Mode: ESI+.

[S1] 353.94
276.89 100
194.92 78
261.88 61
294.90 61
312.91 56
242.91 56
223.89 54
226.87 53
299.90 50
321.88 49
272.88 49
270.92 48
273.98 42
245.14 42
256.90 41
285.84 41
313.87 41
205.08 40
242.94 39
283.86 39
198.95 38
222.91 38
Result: Reads as inorganic or metal-containing ion. Confidence 0.65. Elutes at 4.9 min.

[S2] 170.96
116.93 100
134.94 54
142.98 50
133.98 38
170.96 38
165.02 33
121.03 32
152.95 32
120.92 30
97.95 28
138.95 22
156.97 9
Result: Reads as inorganic or metal-containing ion. Confidence 0.65. Elutes at 5.1 min.

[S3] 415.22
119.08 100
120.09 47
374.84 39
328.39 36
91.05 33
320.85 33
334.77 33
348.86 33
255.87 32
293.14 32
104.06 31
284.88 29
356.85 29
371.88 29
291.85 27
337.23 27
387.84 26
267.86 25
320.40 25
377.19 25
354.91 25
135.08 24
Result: Best ion formula, uncertain: C24H31O6+. This scan alone may not settle the call. Elutes at 5.5 min.

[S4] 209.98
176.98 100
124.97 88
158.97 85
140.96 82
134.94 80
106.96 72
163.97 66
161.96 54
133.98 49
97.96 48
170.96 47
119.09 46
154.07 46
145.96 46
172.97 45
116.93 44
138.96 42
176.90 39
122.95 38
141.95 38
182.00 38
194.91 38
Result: Reads as inorganic or metal-containing ion. Confidence 0.65. Elutes at 4.8 min.

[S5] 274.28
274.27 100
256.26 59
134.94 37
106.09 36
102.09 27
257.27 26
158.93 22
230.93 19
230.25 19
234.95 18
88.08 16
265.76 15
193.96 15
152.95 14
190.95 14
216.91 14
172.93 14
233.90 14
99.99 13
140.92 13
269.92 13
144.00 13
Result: Best ion formula, uncertain: C16H36NO2+. Elutes at 5.1 min.

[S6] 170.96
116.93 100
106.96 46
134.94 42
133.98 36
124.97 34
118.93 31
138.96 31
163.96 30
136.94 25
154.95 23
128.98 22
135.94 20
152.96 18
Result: Reads as inorganic or metal-containing ion. Confidence 0.65. Elutes at 5.5 min.

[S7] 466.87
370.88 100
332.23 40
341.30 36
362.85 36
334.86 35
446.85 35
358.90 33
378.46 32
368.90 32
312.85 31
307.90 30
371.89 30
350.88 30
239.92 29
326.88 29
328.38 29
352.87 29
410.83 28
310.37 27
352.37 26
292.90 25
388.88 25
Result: Reads as inorganic or metal-containing ion. Confidence 0.65. Elutes at 5.3 min.

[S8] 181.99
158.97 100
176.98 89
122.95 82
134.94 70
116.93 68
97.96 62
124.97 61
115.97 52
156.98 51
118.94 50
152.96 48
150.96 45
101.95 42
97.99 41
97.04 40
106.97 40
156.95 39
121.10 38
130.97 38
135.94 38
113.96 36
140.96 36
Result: Reads as inorganic or metal-containing ion. Confidence 0.65. Elutes at 5.4 min.

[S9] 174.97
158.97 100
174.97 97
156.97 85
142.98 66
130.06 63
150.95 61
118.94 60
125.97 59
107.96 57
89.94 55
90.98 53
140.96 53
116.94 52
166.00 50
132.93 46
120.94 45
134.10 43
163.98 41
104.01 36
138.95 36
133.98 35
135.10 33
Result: Reads as inorganic or metal-containing ion. Confidence 0.65. Elutes at 4.8 min.

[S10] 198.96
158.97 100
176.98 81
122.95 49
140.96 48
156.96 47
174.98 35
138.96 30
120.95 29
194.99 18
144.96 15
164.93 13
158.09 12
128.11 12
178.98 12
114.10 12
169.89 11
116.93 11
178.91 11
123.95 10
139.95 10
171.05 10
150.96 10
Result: Reads as inorganic or metal-containing ion. Confidence 0.80. Elutes at 5.4 min.

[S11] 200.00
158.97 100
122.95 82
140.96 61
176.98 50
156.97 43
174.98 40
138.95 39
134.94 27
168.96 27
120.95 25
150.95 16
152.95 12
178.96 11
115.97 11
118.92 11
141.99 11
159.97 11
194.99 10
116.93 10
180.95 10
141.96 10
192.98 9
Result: Reads as inorganic or metal-containing ion. Confidence 0.80. Elutes at 4.8 min.

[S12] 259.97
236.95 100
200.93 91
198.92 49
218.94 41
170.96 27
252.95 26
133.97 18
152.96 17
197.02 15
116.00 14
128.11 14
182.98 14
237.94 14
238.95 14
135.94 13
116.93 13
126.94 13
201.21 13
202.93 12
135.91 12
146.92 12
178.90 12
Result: Reads as inorganic or metal-containing ion. Confidence 0.65. Elutes at 5.3 min.

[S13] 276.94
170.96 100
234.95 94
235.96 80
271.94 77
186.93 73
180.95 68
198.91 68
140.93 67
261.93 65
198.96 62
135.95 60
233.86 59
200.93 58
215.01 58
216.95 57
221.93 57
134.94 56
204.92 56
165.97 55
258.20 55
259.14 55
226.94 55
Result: Reads as inorganic or metal-containing ion. Confidence 0.65. Elutes at 5.3 min.

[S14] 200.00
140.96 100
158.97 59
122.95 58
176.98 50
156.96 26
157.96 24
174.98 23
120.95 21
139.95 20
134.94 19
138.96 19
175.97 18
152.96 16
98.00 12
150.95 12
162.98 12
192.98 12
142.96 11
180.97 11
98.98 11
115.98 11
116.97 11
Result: Reads as inorganic or metal-containing ion. Confidence 0.80. Elutes at 4.9 min.

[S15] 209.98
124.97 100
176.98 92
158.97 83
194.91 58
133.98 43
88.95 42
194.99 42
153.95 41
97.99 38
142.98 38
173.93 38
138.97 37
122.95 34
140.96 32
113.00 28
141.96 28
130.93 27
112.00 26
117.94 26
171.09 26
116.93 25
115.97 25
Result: Reads as inorganic or metal-containing ion. Confidence 0.65. Elutes at 5.4 min.

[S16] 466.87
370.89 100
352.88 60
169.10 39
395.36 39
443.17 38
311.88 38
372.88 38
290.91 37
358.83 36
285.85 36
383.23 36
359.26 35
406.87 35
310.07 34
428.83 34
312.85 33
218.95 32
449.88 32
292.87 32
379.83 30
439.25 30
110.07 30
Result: Reads as inorganic or metal-containing ion. Confidence 0.65. Elutes at 5.0 min.

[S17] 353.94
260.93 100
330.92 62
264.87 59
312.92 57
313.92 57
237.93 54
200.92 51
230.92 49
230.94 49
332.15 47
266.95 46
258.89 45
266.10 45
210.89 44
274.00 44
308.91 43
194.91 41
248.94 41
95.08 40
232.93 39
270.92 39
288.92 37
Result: Reads as inorganic or metal-containing ion. Confidence 0.65. Elutes at 4.8 min.

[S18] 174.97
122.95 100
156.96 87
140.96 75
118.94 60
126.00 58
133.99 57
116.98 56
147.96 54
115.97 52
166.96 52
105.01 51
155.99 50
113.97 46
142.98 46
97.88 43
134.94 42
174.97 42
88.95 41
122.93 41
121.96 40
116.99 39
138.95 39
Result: Reads as inorganic or metal-containing ion. Confidence 0.65. Elutes at 5.1 min.

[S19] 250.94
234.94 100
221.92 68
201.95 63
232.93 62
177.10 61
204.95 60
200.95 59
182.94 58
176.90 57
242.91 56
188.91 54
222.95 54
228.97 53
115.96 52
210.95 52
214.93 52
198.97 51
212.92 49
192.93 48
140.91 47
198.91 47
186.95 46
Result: Reads as inorganic or metal-containing ion. Confidence 0.65. Elutes at 5.3 min.

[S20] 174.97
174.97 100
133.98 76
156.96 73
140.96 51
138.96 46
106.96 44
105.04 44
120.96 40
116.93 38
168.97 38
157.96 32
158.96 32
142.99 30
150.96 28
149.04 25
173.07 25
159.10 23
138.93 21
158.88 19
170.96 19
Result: Reads as inorganic or metal-containing ion. Confidence 0.65. Elutes at 4.9 min.

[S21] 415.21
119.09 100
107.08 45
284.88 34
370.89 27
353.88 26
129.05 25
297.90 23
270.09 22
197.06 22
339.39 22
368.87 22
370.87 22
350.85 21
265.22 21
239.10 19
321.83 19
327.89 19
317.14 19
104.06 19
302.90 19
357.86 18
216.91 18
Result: Best ion formula, uncertain: C24H31O6+. This scan alone may not settle the call. Elutes at 5.5 min.

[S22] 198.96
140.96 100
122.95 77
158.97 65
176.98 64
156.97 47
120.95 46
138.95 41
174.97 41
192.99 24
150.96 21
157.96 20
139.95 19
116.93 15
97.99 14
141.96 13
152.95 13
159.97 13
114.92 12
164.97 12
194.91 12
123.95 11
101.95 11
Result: Reads as inorganic or metal-containing ion. Confidence 0.80. Elutes at 5.4 min.

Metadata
Organism: Homo sapiens
Mass spectrometer: maXis
Study design: Longitudinal sputum samples from a single cystic fibrosis patient over about four years, covering four pulmonary exacerbation events. The study asks whether lipids and other metabolites track exacerbation, treatment and stable states in this individual.
Sample: method: maXis qTOF, positive mode; material: sputum; extract: ethyl acetate then methanol; clinical group: cystic fibrosis
Project: 4y longitudinal
Accession: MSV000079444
